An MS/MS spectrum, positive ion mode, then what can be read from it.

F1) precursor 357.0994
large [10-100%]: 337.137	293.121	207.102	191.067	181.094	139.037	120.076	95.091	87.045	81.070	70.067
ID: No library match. Formula: undetermined. Low-mass fragments fit 87.045 C4H7O2+, 81.070 C6H9+. Elutes at 16.4 min.

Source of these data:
Source given for the study: vinegar
Instrument: Agilent 5977B,  TripleTOF5600
Material: commercial vinegar
Study: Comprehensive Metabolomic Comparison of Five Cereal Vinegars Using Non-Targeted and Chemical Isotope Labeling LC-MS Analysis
Tags: GC-MS, LC-MS
